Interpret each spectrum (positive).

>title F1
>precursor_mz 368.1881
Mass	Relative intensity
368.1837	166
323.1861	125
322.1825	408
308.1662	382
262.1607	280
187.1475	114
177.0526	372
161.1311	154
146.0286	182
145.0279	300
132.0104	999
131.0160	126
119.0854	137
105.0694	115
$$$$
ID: Precursor loses CH2O2 to 322.1825, C2H4O2 to 308.1662. Ion C19H30NO4S+, likely [M+H]+ of C19H29NO4S; structure open. Eluted at 395 s.

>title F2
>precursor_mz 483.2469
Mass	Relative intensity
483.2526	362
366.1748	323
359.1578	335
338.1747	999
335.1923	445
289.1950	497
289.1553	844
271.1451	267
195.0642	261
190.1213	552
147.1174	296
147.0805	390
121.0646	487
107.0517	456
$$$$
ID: Low-mass fragments fit 147.1174 C11H15+. Eluted at 401 s.

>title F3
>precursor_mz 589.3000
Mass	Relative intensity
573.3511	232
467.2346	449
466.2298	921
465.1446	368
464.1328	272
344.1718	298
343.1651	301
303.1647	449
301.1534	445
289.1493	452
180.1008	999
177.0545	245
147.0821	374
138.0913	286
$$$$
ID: Ion formula probably C33H41N4O6+. Likely class: Tetrapyrroles and derivatives. Eluted at 402 s.
Structure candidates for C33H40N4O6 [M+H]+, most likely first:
- C=CC1=C(C)C(CC2=NC(=Cc3[nH]c(CC4NC(=O)C(C)=C4CC)c(C)c3CCC(=O)O)C(CCC(=O)O)=C2C)NC1=O, p=0.21
- CCC1=C(C)C(=Cc2[nH]c(Cc3[nH]c(C=C4NC(=O)C(C)=C4CC)c(C)c3CCC(=O)O)c(CCC(=O)O)c2C)NC1=O, p=0.16
- something else, p=0.63

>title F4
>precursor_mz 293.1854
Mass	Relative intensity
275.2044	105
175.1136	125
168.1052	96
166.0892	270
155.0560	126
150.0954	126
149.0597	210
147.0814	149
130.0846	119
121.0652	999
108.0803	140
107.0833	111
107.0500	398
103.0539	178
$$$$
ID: Ion C16H25N2O3+, likely [M+H]+ of C16H24N2O3; structure open. Eluted at 403 s.

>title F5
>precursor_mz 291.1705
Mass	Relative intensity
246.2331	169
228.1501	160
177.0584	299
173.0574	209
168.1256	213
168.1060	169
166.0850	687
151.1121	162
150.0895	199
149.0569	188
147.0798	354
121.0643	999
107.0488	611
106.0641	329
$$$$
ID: Ion formula probably C16H23N2O3+. Eluted at 405 s.

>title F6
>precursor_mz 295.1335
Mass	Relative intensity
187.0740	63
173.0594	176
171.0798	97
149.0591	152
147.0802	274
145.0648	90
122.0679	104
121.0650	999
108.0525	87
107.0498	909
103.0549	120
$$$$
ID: Ion C19H19O3+, likely [M+H]+ of C19H18O3; structure open. Eluted at 406 s.

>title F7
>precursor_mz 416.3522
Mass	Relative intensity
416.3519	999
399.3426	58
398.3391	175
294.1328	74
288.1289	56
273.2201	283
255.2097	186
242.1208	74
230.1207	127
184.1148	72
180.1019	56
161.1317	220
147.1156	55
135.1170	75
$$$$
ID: Precursor loses H2O to 398.3391. Tentatively Tomatidine, CC1CCC2(NC1)OC1CC3C4CCC5CC(O)CCC5(C)C4CCC3(C)C1C2C (C27H45NO2, [M+H]+). Likely class: Steroids and steroid derivatives. Eluted at 406 s.
Structure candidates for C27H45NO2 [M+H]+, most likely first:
- Tomatidine, CC1CCC2(NC1)OC1CC3C4CCC5CC(O)CCC5(C)C4CCC3(C)C1C2C, p=0.58
- C=C(CN)CCC1OC2CC3C4CCC5CC(O)CCC5(C)C4CCC3(C)C2C1C, p=0.06
- something else, p=0.36

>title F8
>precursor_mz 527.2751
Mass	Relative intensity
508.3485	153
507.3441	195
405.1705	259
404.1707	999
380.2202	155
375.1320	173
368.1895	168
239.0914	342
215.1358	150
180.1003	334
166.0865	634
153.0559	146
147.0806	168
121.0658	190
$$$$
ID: Ion formula probably C29H44NaO5S+. This ion alone may not settle the call. Eluted at 410 s.

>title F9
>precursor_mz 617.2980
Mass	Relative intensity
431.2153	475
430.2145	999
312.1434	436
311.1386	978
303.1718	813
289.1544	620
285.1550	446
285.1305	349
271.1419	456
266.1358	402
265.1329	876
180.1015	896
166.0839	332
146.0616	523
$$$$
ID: Ion C34H41N4O7+, likely [M+H]+ of C34H40N4O7; structure open. A better scan would help confirm this. Eluted at 412 s.

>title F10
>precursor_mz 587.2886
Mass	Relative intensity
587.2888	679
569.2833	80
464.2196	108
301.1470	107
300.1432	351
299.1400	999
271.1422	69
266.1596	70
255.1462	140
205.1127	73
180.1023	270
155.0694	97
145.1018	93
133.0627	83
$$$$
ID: Ion formula probably C33H39N4O6+. Eluted at 413 s.
Structure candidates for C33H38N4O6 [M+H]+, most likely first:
- CC=C1C(=Cc2[nH]c(C=c3[nH]c(=CC4=NC(=O)C(CC)=C4C)c(C)c3CCC(=O)O)c(CCC(=O)O)c2C)N=C(O)C1C, p=0.21
- something else, p=0.79

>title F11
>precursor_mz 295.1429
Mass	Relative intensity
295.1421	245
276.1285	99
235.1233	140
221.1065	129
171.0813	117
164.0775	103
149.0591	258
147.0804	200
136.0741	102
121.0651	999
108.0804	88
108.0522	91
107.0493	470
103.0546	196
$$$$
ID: Precursor loses C2H4O2 to 235.1233. Ion formula probably C18H19N2O2+. Eluted at 414 s.

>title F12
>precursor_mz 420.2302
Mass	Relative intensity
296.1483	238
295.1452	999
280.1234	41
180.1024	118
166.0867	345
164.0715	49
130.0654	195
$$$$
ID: Ion formula probably C25H30N3O3+. Eluted at 415 s.

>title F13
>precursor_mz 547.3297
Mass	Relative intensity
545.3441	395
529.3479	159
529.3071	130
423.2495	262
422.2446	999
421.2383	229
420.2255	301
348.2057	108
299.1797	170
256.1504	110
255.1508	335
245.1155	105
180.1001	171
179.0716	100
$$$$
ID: Ion formula probably C32H43N4O4+. A better scan would help confirm this. Eluted at 415 s.

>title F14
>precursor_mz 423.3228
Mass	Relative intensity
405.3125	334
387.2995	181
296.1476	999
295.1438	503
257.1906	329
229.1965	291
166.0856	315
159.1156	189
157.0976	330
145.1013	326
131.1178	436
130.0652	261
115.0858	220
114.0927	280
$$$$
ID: Precursor loses H2O to 405.3125, 2 H2O to 387.2995. Low-mass fragments fit 145.1013 C11H13+, 130.0652 C9H8N+, 115.0858 C5H11N2O+. Commonly read as 130.0652 (indole methylene), though other structures fit. Eluted at 416 s.

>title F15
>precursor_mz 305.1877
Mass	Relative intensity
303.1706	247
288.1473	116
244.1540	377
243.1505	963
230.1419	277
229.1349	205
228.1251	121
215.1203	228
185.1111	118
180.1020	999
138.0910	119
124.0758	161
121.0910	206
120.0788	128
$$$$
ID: Ion C17H25N2O3+, likely [M+H]+ of C17H24N2O3; structure open. A better scan would help confirm this. Eluted at 420 s.

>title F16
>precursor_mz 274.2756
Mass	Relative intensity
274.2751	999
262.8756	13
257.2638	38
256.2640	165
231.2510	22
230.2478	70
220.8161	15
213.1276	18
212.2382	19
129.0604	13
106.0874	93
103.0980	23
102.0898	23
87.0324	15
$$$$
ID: Precursor loses H2O to 256.2640. Composition C16H36NO2+; not identified further. A better scan would help confirm this. Eluted at 421 s.
Structure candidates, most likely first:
- Palmitic acid, CCCCCCCCCCCCCCCC(=O)O as [M+NH4]+, p=0.21
- Lauryldiethanolamine, CCCCCCCCCCCCN(CCO)CCO as [M+H]+, p=0.06
- something else, p=0.73

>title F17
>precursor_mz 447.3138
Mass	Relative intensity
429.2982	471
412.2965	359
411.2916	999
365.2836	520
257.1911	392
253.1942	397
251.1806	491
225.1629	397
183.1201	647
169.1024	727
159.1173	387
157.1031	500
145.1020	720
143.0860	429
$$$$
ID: Precursor loses 2 H2O to 411.2916. Ion formula probably C27H43O5+. A better scan would help confirm this. Eluted at 424 s.

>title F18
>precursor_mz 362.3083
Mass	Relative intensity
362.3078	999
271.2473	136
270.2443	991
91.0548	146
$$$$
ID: Composition C23H40NO2+; not identified further. A better scan would help confirm this. Eluted at 425 s.

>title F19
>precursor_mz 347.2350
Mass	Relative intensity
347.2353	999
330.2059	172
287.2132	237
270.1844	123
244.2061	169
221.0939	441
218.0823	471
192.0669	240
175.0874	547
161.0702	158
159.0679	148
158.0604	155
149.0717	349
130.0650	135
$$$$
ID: Precursor loses C2H4O2 to 287.2132. Ion C20H31N2O3+, likely [M+H]+ of C20H30N2O3; structure open. A better scan would help confirm this. Eluted at 426 s.

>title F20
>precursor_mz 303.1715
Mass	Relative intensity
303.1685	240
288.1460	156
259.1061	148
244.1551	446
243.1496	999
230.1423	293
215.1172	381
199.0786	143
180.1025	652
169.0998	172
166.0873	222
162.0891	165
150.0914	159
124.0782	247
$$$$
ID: Precursor loses C2H4O2 to 243.1496. Ion formula probably C17H23N2O3+. Eluted at 426 s.

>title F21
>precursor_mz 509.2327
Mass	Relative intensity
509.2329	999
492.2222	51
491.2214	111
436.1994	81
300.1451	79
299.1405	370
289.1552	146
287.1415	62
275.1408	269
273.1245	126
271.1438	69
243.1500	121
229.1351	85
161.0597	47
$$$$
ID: Precursor loses H2O to 491.2214. Eluted at 427 s.

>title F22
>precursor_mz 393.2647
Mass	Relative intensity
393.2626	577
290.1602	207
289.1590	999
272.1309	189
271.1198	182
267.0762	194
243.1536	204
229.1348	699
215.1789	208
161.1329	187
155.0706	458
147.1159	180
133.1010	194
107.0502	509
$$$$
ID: Ion formula probably C23H37O5+. A better scan would help confirm this. Much of the strong signal is not assigned to this ion. Eluted at 431 s.

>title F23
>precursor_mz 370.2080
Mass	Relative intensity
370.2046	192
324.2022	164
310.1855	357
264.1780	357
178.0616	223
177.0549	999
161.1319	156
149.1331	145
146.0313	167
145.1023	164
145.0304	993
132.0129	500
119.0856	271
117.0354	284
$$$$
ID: Precursor loses CH2O2 to 324.2022, C2H4O2 to 310.1855. Low-mass fragments fit 161.1319 C12H17+, 149.1331 C11H17+, 119.0856 C9H11+. Eluted at 431 s.

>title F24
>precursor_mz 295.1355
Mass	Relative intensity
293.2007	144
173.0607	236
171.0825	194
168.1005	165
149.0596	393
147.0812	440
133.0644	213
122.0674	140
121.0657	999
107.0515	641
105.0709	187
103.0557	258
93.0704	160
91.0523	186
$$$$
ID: Low-mass fragments fit 121.0657 C8H9O+, 105.0709 C8H9+, 93.0704 C7H9+. Eluted at 432 s.

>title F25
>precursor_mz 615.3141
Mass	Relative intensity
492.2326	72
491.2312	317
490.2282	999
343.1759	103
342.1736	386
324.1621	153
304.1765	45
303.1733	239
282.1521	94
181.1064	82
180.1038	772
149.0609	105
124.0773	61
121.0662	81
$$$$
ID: Tentatively Urobilinogen, CCC1=C(C)C(Cc2[nH]c(Cc3[nH]c(CC4NC(=O)C(C)=C4CC)c(C)c3CCC(=O)O)c(CCC(=O)O)c2C)NC1=O (C33H44N4O6, [M+Na]+). Likely class: Tetrapyrroles and derivatives. This ion alone may not settle the call. Eluted at 433 s.

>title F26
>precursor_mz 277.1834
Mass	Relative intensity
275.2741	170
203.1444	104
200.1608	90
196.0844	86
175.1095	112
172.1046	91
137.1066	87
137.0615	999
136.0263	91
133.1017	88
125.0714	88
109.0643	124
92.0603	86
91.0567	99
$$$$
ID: Candidate ion formulas, none certain: C14H29O3S+, score 0.08. Eluted at 435 s.

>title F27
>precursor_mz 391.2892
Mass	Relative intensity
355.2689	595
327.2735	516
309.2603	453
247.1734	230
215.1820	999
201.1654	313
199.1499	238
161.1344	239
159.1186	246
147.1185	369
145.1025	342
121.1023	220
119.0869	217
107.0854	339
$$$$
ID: Precursor loses 2 H2O to 355.2689, CH2O2 + H2O to 327.2735. Low-mass fragments fit 107.0854 C8H11+. Eluted at 446 s.

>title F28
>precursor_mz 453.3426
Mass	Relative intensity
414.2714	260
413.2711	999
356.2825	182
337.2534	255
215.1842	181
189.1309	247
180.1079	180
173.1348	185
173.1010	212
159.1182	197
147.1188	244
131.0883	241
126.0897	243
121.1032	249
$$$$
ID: Ion formula probably C24H45N4O4+. The call may need more than this one scan. Much of the strong signal is not assigned to this ion. Eluted at 452 s.

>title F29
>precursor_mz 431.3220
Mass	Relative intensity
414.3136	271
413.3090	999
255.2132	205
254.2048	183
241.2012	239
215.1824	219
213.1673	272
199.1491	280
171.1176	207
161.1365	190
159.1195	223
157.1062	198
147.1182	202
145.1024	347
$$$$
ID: Precursor loses H2O to 413.3090. Eluted at 456 s.

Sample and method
Listed for the study as a whole: Homo sapiens, Rattus norvegicus
Instrument: maXis
Preparation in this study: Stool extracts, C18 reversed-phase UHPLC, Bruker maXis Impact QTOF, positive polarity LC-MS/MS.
Material: stool
Method: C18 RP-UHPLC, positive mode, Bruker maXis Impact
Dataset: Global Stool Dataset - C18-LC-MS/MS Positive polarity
Keywords: Stool
